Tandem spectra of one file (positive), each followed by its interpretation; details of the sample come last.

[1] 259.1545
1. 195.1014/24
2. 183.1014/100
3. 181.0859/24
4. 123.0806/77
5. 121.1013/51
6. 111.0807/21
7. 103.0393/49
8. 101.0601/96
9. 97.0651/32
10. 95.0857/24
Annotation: Tentative composition C13H23O5+. (p = 0.61). Eluted at 207 s.
Fragment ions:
  95.0857 C7H11+ (loss of C6H12O5)
  97.0651 C6H9O+ (loss of C7H14O4)
  101.0601 C5H9O2+ (loss of C8H14O3)
  103.0393 C4H7O3+ (loss of C9H16O2)
  111.0807 C7H11O+ (loss of C6H12O4)
  121.1013 C9H13+ (loss of C4H10O5)
  123.0806 C8H11O+ (loss of C5H12O4)
  181.0859 C10H13O3+ (loss of C3H10O2)
  183.1014 C10H15O3+ (loss of C3H8O2)
  195.1014 C11H15O3+ (loss of C2H8O2)

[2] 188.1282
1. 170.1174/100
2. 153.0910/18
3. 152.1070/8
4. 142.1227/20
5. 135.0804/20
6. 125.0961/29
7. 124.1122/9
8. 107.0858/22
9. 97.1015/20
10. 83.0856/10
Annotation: Tentatively 9-amino-9-oxononanoic acid, NC(=O)CCCCCCCC(=O)O (C9H17NO3, [M+H]+). Class: Fatty Acyls. (p = 0.53). Eluted at 210 s.
Fragment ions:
  83.0856 C6H11+ (loss of C3H7NO3)
  97.1015 C7H13+ (loss of C2H5NO3)
  107.0858 C8H11+ (loss of CH7NO3)
  124.1122 C8H14N+ (loss of CH2O2 + H2O)
  125.0961 C8H13O+ (loss of CH5NO2)
  135.0804 C9H11O+ (loss of 2 H2O + NH3)
  142.1227 C8H16NO+ (loss of CH2O2)
  152.1070 C9H14NO+ (loss of 2 H2O)
  153.0910 C9H13O2+ (loss of H2O + NH3)
  170.1174 C9H16NO2+ (loss of H2O)
Possible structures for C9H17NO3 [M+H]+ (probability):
  9-amino-9-oxononanoic acid, NC(=O)CCCCCCCC(=O)O 53%
  8-amino-7-oxononanoic acid, CC(N)C(=O)CCCCCC(=O)O 7%
  8-amino-2-methyl-8-oxooctanoic acid, CC(CCCCCC(N)=O)C(=O)O 5%
  none of these 35%

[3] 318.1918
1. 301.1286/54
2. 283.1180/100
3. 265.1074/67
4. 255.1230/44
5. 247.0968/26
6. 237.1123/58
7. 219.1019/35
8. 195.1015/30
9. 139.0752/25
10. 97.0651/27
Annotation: Tentative composition C15H28NO6+. (p = 0.54). Eluted at 211 s.
Fragment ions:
  97.0651 C6H9O+
  139.0752 C8H11O2+ (loss of C7H17NO4)
  219.1019 C13H15O3+ (loss of C2H13NO3)
  237.1123 C13H17O4+ (loss of C2H11NO2)
  255.1230 C13H19O5+ (loss of C2H9NO)

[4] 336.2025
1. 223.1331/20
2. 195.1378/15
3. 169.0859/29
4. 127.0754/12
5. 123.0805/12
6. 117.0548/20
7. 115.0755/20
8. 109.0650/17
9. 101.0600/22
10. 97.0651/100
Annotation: Ion C15H30NO7+, likely [M+NH4]+ of C15H26O7; structure open. (p = 0.81). Eluted at 223 s.
Fragment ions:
  97.0651 C6H9O+
  101.0600 C5H9O2+
  109.0650 C7H9O+
  115.0755 C6H11O2+
  117.0548 C5H9O3+
  123.0805 C8H11O+
  127.0754 C7H11O2+
  169.0859 C9H13O3+ (loss of C6H17NO4)
  195.1378 C12H19O2+ (loss of C3H11NO5)
  223.1331 C13H19O3+ (loss of C2H11NO4)

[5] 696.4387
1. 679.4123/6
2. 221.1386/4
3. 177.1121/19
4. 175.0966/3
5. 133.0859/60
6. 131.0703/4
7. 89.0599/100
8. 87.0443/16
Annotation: Likely HO-PEG15-OH, OCCOCCOCCOCCOCCOCCOCCOCCOCCOCCOCCOCCOCCOCCOCCO (C30H62O16, [M+NH4]+). Class: Organooxygen compounds. (p = 0.89). Eluted at 226 s.
Fragment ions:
  87.0443 C4H7O2+
  89.0599 C4H9O2+ (*CCOCCO)
  131.0703 C6H11O3+
  133.0859 C6H13O3+ (*CCOCCOCCO)
  177.1121 C8H17O4+ (*CCOCCOCCOCCO)
  679.4123 C30H63O16+ (loss of NH3)
Possible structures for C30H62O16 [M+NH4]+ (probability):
  HO-PEG15-OH, OCCOCCOCCOCCOCCOCCOCCOCCOCCOCCOCCOCCOCCOCCOCCO 89%
  none of these 11%

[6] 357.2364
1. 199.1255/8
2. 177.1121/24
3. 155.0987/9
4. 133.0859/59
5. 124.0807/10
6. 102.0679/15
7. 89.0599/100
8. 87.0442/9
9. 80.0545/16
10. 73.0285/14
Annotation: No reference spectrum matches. No confident formula. By mass alone: 89.0599 C4H9O2+, 87.0442 C4H7O2+, 73.0285 C3H5O2+. Eluted at 226 s.

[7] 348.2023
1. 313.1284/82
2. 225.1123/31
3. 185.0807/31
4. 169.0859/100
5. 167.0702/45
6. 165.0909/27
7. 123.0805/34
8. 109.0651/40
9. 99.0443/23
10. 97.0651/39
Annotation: Ion C16H30NO7+, likely [M+NH4]+ of C16H26O7; structure open. (p = 0.85). Eluted at 228 s.
Fragment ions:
  97.0651 C6H9O+
  99.0443 C5H7O2+
  109.0651 C7H9O+
  123.0805 C8H11O+
  165.0909 C10H13O2+ (loss of C6H17NO5)
  167.0702 C9H11O3+ (loss of C7H19NO4)
  169.0859 C9H13O3+ (loss of C7H17NO4)
  185.0807 C9H13O4+ (loss of C7H17NO3)

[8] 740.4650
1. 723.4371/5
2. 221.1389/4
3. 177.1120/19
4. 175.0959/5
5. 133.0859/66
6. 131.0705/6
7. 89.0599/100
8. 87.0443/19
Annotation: Likely HO-PEG16-OH, OCCOCCOCCOCCOCCOCCOCCOCCOCCOCCOCCOCCOCCOCCOCCOCCO (C32H66O17, [M+NH4]+). Class: Organooxygen compounds. (p = 0.83). Eluted at 229 s.
Fragment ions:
  87.0443 C4H7O2+
  89.0599 C4H9O2+ (*CCOCCO)
  131.0705 C6H11O3+
  133.0859 C6H13O3+ (*CCOCCOCCO)
  175.0959 C8H15O4+
  177.1120 C8H17O4+ (*CCOCCOCCOCCO)
  723.4371 C32H67O17+ (loss of NH3)
Possible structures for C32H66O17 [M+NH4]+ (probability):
  HO-PEG16-OH, OCCOCCOCCOCCOCCOCCOCCOCCOCCOCCOCCOCCOCCOCCOCCOCCO 83%
  none of these 17%

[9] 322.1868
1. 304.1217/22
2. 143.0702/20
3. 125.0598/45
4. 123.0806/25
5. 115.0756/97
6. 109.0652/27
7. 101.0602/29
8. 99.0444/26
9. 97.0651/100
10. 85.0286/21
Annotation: Ion C14H28NO7+, likely [M+NH4]+ of C14H24O7; structure open. (p = 0.85). Eluted at 233 s.
Fragment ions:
  85.0286 C4H5O2+
  97.0651 C6H9O+
  99.0444 C5H7O2+
  101.0602 C5H9O2+
  109.0652 C7H9O+
  115.0756 C6H11O2+
  123.0806 C8H11O+ (loss of C6H17NO6)
  125.0598 C7H9O2+ (loss of C7H19NO5)
  143.0702 C7H11O3+ (loss of C7H17NO4)

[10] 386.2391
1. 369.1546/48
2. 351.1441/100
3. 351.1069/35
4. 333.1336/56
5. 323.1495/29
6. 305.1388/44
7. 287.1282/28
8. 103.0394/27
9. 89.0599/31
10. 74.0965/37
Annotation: Tentative composition C16H36NO9+. Much of the strong signal is not assigned to this ion. Eluted at 233 s.

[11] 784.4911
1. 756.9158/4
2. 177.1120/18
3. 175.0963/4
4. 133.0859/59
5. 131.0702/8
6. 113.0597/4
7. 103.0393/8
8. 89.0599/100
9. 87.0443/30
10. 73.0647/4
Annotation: Likely HO-PEG17-OH, OCCOCCOCCOCCOCCOCCOCCOCCOCCOCCOCCOCCOCCOCCOCCOCCOCCO (C34H70O18, [M+NH4]+). Class: Organooxygen compounds. (p = 0.87). Eluted at 233 s.
Fragment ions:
  73.0647 C4H9O+
  87.0443 C4H7O2+
  89.0599 C4H9O2+ (*CCOCCO)
  103.0393 C4H7O3+
  131.0702 C6H11O3+
  133.0859 C6H13O3+ (*CCOCCOCCO)
  177.1120 C8H17O4+ (*CCOCCOCCOCCO)
Possible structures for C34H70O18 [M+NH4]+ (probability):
  HO-PEG17-OH, OCCOCCOCCOCCOCCOCCOCCOCCOCCOCCOCCOCCOCCOCCOCCOCCOCCO 87%
  none of these 13%

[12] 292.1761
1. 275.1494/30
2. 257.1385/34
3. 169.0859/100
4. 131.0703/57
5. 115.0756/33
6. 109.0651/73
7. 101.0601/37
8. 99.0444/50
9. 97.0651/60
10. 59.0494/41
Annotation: Ion C13H26NO6+, likely [M+NH4]+ of C13H22O6; structure open. (p = 0.77). Eluted at 235 s.
Fragment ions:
  59.0494 C3H7O+
  97.0651 C6H9O+ (loss of C7H17NO5)
  99.0444 C5H7O2+ (loss of C8H19NO4)
  101.0601 C5H9O2+ (loss of C8H17NO4)
  109.0651 C7H9O+ (loss of C6H17NO5)
  115.0756 C6H11O2+ (loss of C7H15NO4)
  131.0703 C6H11O3+ (loss of C7H15NO3)
  257.1385 C13H21O5+ (loss of H2O + NH3)
  275.1494 C13H23O6+ (loss of NH3)

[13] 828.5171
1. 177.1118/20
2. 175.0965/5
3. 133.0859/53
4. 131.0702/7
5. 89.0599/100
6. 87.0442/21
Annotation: Tentatively OCCOCCOCCOCCOCCOCCOCCOCCOCCOCCOCCOCCOCCOCCOCCOCCOCCOCCO (C36H74O19, [M+NH4]+). Class: Organooxygen compounds. (p = 0.70). Eluted at 236 s.
Fragment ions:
  87.0442 C4H7O2+
  89.0599 C4H9O2+
  131.0702 C6H11O3+
  133.0859 C6H13O3+
  175.0965 C8H15O4+
  177.1118 C8H17O4+
Possible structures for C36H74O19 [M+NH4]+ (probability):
  OCCOCCOCCOCCOCCOCCOCCOCCOCCOCCOCCOCCOCCOCCOCCOCCOCCOCCO 70%
  none of these 30%

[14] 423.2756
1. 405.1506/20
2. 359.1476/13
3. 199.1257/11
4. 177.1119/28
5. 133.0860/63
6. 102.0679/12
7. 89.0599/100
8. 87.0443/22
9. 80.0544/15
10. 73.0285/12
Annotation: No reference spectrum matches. Formula candidates: C24H39O6+ 0.45. By mass alone: 89.0599 C4H9O2+, 87.0443 C4H7O2+, 73.0285 C3H5O2+. Eluted at 237 s.

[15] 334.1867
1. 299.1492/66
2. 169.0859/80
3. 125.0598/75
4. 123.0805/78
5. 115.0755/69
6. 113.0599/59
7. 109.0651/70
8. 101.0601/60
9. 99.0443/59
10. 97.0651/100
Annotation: Ion C15H28NO7+, likely [M+NH4]+ of C15H24O7; structure open. This scan alone may not settle the call. (p = 0.85). Eluted at 238 s.
Fragment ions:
  97.0651 C6H9O+
  99.0443 C5H7O2+
  101.0601 C5H9O2+
  109.0651 C7H9O+
  113.0599 C6H9O2+
  115.0755 C6H11O2+
  123.0805 C8H11O+
  125.0598 C7H9O2+
  169.0859 C9H13O3+ (loss of C6H15NO4)
  299.1492 C15H23O6+ (loss of H2O + NH3)

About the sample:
Organism listed for the study: Cyanobacteria
Mass spectrometer: Q Exactive
Preparation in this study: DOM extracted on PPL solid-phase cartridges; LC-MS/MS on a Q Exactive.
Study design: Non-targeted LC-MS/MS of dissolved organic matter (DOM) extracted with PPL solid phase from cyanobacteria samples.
Material: dissolved organic matter PPL extract
Extract: PPL solid phase extraction
Data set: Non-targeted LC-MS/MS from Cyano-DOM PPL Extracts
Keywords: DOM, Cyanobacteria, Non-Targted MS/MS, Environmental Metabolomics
